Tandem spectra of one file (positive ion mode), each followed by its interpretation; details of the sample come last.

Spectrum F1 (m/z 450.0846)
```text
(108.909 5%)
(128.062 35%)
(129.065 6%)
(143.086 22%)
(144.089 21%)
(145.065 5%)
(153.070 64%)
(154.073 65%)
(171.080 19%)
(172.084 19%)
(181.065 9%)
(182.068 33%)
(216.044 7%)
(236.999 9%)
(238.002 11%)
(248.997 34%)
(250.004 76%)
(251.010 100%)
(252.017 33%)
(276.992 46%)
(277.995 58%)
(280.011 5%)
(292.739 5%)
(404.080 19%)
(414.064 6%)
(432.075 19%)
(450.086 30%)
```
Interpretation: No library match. Ranked ion formulas (unconfirmed): C23H17ClN3O5+, score 0.11. Losses from the precursor: H2O to 432.075, CH2O2 to 404.080. Low-mass fragments fit 143.086 C11H11+. RT = 3.9 min

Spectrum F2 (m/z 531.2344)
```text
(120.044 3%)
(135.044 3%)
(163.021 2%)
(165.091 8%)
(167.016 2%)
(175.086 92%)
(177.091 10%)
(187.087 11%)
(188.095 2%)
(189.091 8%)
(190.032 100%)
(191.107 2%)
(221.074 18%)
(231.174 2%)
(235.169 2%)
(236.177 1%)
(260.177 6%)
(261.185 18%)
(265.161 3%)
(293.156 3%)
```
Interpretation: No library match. Ranked ion formulas (unconfirmed): C28H39N2O4S2+, score 0.13. RT = 3.9 min

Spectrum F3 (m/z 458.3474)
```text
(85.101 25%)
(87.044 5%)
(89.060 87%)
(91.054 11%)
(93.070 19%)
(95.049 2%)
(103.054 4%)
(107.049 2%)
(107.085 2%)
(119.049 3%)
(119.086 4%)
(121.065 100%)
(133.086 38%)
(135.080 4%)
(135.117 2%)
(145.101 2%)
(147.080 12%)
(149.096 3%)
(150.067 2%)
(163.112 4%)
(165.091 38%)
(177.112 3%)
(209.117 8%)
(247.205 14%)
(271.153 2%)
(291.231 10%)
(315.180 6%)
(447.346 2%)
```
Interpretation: [M+NH4]+ of C25H44O6; a weak lead is CCCCCCCCCc1ccc(OCCOCCOCCOCCOCCO)cc1 or something close to it. RT = 3.9 min.
Structure candidates for C25H44O6 [M+NH4]+, most likely first: CCCCCCC(C)(C)c1ccc(OCCOCCOCCOCCOCCO)cc1, p=0.28; CCCCCCCCCc1ccc(OCCOCCOCCOCCOCCO)cc1, p=0.14; not listed, p=0.58

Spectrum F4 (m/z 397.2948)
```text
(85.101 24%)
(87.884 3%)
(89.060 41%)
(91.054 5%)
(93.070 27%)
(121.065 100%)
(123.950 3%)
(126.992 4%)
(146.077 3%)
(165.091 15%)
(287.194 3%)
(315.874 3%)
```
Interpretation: [M+H]+ of C23H40O5; a weak lead is nonoxynol 4, CCCCCCCCCc1ccc(OCCOCCOCCOCCO)cc1 or something close to it. RT = 3.9 min.
Structure candidates for C23H40O5 [M+H]+, most likely first: CCCCCCC(C)(C)c1ccc(OCCOCCOCCOCCO)cc1, p=0.25; nonoxynol 4, CCCCCCCCCc1ccc(OCCOCCOCCOCCO)cc1, p=0.19; not listed, p=0.56

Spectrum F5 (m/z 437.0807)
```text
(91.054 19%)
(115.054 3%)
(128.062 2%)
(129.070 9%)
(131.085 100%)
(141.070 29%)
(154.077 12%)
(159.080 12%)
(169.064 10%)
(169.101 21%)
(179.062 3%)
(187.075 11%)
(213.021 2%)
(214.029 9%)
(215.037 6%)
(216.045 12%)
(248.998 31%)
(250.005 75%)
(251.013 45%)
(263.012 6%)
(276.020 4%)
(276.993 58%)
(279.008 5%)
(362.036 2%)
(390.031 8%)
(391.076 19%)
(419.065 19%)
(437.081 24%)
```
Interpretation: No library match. Ranked ion formulas (unconfirmed): C18H17N2O11+, score 0.30; C22H17N2O6S+, score 0.26; C24H19Cl2N2O2+, score 0.15. Losses from the precursor: CH2O2 to 391.076. Low-mass fragments fit 169.101 C13H13+, 141.070 C11H9+, 131.085 C10H11+. RT = 3.8 min

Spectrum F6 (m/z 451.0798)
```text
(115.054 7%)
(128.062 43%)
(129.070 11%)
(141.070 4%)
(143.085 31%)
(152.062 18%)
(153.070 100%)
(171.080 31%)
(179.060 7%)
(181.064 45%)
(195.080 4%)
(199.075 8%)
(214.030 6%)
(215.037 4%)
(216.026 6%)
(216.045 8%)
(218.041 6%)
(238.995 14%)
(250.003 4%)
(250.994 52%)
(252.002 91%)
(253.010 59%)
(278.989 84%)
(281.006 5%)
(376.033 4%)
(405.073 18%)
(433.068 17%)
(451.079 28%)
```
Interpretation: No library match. Ranked ion formulas (unconfirmed): C19H19N2O9S+, score 0.64; C21H20ClO9+, score 0.10. The first would be C19H18N2O9S as [M+H]+. Losses from the precursor: H2O to 433.068, CH2O2 to 405.073. Low-mass fragments fit 143.085 C11H11+, 129.070 C10H9+, 115.054 C9H7+. RT = 3.9 min

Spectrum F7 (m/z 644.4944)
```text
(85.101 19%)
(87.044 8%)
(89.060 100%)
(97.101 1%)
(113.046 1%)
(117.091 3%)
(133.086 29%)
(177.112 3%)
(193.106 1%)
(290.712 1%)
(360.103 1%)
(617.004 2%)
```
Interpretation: [M+NH4]+ of C32H66O11; a weak lead is CCCCCCCCCCCCOCCOCCOCCOCCOCCOCCOCCOCCOCCOCCO or something close to it. Class: Organooxygen compounds. RT = 3.9 min.
Structure candidates for C32H66O11 [M+NH4]+, most likely first: CCCCCCCCCCCCOCCOCCOCCOCCOCCOCCOCCOCCOCCOCCO, p=0.38; CC(C)CC(C)CC(CC(C)C)OCCOCCOCCOCCOCCOCCOCCOCCOCCOCCO, p=0.03; not listed, p=0.59

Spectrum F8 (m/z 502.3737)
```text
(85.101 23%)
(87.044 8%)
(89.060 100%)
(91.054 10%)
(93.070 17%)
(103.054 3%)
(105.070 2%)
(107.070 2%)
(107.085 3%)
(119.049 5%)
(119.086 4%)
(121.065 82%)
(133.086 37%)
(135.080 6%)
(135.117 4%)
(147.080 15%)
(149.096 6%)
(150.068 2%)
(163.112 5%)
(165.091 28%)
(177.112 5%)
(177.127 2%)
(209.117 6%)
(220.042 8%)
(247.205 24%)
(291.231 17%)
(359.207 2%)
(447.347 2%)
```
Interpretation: [M+NH4]+ of C27H48O7; a weak lead is CCCCCCCCCc1ccc(OCCOCCOCCOCCOCCOCCO)cc1 or something close to it. Class: Benzene and substituted derivatives. RT = 3.8 min.
Structure candidates for C27H48O7 [M+NH4]+, most likely first: CCCCCCC(C)(C)c1ccc(OCCOCCOCCOCCOCCOCCO)cc1, p=0.21; CCCCCCCCCc1ccc(OCCOCCOCCOCCOCCOCCO)cc1, p=0.14; not listed, p=0.65

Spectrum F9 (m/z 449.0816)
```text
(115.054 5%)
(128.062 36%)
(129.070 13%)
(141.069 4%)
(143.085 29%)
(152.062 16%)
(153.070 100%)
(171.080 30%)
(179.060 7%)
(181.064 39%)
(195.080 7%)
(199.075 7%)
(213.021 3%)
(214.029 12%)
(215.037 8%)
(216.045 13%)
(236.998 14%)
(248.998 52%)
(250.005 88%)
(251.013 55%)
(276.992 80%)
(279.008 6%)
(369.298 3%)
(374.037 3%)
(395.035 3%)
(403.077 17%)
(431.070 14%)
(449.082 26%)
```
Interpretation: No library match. Ranked ion formulas (unconfirmed): C19H17N2O11+, score 0.61; C25H19Cl2N2O2+, score 0.23. The first would be C19H16N2O11 as [M+H]+. Losses from the precursor: H2O to 431.070, CH2O2 to 403.077. Low-mass fragments fit 143.085 C11H11+, 129.070 C10H9+, 115.054 C9H7+. RT = 3.9 min

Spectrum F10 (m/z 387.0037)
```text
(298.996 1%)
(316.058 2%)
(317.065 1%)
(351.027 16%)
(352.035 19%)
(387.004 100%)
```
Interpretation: Best ion formula, uncertain: C19H11Cl3N3+. What was isolated is the M+1 isotope of that ion. RT = 4.0 min

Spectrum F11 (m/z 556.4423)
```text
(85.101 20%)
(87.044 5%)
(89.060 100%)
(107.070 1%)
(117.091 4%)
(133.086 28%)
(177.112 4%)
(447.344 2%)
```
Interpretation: [M+NH4]+ of C28H58O9; a weak lead is Octaethylene glycol monododecyl ether, CCCCCCCCCCCCOCCOCCOCCOCCOCCOCCOCCOCCO or something close to it. Class: Organooxygen compounds. RT = 3.9 min.
Structure candidates for C28H58O9 [M+NH4]+, most likely first: Octaethylene glycol monododecyl ether, CCCCCCCCCCCCOCCOCCOCCOCCOCCOCCOCCOCCO, p=0.34; not listed, p=0.66

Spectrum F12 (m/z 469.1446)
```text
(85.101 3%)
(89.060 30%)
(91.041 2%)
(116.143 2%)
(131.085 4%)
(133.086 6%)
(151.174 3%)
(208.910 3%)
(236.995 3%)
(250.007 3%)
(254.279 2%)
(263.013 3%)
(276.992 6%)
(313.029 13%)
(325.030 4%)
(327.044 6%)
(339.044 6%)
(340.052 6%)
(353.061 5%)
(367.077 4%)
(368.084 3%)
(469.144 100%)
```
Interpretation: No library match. No formula scored well. Low-mass fragments fit 131.085 C10H11+, 89.060 C4H9O2+, 85.101 C6H13+. Often a marker: 89.060 (polyethylene glycol unit); isomers are possible. RT = 4.0 min

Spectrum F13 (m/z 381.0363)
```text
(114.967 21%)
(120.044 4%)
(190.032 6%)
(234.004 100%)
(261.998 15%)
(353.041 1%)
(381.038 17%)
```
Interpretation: Best ion formula, uncertain: C19H13N2O3S2+. RT = 3.8 min

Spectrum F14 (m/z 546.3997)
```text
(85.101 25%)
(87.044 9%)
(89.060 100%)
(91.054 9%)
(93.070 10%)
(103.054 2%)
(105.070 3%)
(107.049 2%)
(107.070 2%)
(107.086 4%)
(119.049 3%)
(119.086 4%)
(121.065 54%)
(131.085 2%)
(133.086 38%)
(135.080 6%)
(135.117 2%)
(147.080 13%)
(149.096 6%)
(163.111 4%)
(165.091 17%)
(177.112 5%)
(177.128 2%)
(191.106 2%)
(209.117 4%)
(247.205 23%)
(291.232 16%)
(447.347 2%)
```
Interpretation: [M+NH4]+ of C29H52O8; a weak lead is CCCCCCCCCc1ccc(OCCOCCOCCOCCOCCOCCOCCO)cc1 or something close to it. Class: Benzene and substituted derivatives. RT = 3.8 min.
Structure candidates for C29H52O8 [M+NH4]+, most likely first: CCCCCCCCCc1ccc(OCCOCCOCCOCCOCCOCCOCCO)cc1, p=0.11; CCCCCCC(C)(C)c1ccc(OCCOCCOCCOCCOCCOCCOCCO)cc1, p=0.11; not listed, p=0.78

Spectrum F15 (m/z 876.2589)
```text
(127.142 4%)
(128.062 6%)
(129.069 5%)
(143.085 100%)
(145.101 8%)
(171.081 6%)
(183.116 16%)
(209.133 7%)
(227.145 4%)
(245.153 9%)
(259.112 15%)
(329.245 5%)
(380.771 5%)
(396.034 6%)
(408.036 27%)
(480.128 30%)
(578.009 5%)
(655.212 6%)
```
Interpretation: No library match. No formula scored well. Low-mass fragments fit 145.101 C11H13+, 143.085 C11H11+, 129.069 C10H9+. RT = 3.8 min

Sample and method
Species: Pseudomonas
Acquired on: Q Exactive
Method: collision energy 40
Fraction: 21
Data set: Fractions Pseudomonas
